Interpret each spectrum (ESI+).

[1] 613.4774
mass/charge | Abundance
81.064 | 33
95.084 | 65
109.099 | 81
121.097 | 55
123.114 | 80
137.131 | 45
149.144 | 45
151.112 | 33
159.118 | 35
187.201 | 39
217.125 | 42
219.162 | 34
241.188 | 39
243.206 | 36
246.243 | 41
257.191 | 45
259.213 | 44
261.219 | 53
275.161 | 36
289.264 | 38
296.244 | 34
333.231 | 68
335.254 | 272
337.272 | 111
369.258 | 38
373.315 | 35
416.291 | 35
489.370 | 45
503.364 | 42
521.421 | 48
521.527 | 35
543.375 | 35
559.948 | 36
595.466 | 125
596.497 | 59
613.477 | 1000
Tentative composition C37H66NaO5+. Retention time: 1408 s.
Fragment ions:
  613.477: precursor
  595.466: C37H64NaO4+ (loss of H2O)
  369.258: C19H38NaO5+
  257.191: C18H25O+
  159.118: C12H15+
  151.112: C10H15O+

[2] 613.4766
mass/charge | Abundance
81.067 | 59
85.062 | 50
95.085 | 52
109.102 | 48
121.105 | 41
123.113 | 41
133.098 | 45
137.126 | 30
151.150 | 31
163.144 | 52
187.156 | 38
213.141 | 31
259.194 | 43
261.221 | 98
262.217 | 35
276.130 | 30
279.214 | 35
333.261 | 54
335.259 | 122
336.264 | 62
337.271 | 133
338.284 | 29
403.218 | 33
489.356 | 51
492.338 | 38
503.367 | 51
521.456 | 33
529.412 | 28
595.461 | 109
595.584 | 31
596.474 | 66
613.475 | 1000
Tentative composition C37H66NaO5+. Estimated probability 0.56. Retention time: 1408 s.
Fragment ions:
  613.475: precursor
  279.214: C14H31O5+
  109.102: C8H13+

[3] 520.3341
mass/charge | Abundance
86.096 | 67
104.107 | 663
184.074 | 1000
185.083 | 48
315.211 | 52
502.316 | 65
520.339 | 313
A weak lead: LPC 18:2, C26H50NO7P, [M+H]+. Estimated probability 0.65. Retention time: 926 s.
Fragment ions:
  520.339: precursor
  315.211: C17H32O3P+
  104.107: C5H14NO+
  86.096: C5H12N+

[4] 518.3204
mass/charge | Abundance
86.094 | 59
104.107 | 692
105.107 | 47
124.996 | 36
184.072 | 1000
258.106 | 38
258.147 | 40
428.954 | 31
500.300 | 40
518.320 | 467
Likely formula C26H48NO7P ([M+H]+, ion C26H49NO7P+). Likely class: Glycerophospholipids. Estimated probability 0.89. Retention time: 865 s.
Fragment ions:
  518.320: precursor
  184.072: C5H15NO4P+
  104.107: C5H14NO+

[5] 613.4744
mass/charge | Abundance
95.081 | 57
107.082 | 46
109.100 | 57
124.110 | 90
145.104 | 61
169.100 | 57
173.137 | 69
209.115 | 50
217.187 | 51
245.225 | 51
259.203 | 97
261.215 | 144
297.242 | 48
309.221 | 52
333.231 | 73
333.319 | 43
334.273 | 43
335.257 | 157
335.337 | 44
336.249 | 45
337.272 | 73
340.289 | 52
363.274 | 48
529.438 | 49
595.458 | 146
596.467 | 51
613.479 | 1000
Ion formula C39H65O5+; adduct and structure open. A better scan would help confirm this. Retention time: 1407 s.

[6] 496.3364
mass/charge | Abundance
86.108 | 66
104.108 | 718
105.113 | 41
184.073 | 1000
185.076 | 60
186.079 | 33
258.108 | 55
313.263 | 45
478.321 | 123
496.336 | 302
Ion formula C24H51NO7P+; adduct and structure open. Likely class: Glycerophospholipids. A better scan would help confirm this. Estimated probability 0.97. Retention time: 967 s.
Fragment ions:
  496.336: precursor
  258.108: C8H21NO6P+
  184.073: C5H15NO4P+
  104.108: C5H14NO+

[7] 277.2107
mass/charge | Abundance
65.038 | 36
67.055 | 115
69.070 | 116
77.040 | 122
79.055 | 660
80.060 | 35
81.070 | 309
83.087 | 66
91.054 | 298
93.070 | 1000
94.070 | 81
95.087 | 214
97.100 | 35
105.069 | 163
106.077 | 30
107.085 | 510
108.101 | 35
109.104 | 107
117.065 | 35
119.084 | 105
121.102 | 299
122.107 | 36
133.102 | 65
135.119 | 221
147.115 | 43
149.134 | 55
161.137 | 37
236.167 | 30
Tentative composition C16H30NaO2+. A better scan would help confirm this. Estimated probability 0.66. Retention time: 887 s.
Fragment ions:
  149.134: C11H17+
  133.102: C10H13+
  121.102: C9H13+
  107.085: C8H11+
  95.087: C7H11+
  93.070: C7H9+
  91.054: C7H7+
  83.087: C6H11+
  81.070: C6H9+
  79.055: C6H7+
  77.040: C6H5+
  69.070: C5H9+
  67.055: C5H7+

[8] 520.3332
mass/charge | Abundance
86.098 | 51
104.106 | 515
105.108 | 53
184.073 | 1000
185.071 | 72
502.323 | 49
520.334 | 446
A weak lead: LPC 18:2, C26H50NO7P, [M+H]+. Estimated probability 0.66. Retention time: 925 s.
Fragment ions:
  520.334: precursor
  502.323: C26H49NO6P+ (loss of H2O)
  184.073: C5H15NO4P+
  104.106: C5H14NO+
  86.098: C5H12N+

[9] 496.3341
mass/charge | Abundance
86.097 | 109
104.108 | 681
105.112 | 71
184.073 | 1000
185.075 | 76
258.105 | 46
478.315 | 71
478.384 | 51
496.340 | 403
Ion formula C24H51NO7P+; adduct and structure open. Likely class: Glycerophospholipids. A better scan would help confirm this. Estimated probability 0.96. Retention time: 969 s.
Fragment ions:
  496.340: precursor
  184.073: C5H15NO4P+
  104.108: C5H14NO+
  86.097: C5H12N+

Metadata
Organism: Eremophila weldii
MS platform: micrOTOF-Q II
Preparation in this study: Leaf material extracted (weight normalised), 50% acetonitrile extract, LC-MS/MS on micrOTOF-Q II, used for feature-based molecular networking.
Study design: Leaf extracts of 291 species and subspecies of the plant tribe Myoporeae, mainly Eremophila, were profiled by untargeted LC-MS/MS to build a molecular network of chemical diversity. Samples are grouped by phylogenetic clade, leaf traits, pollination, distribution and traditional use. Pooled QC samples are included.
Phylogenetic clade: h3
Material: leaf extract
Setting: eremean
Study: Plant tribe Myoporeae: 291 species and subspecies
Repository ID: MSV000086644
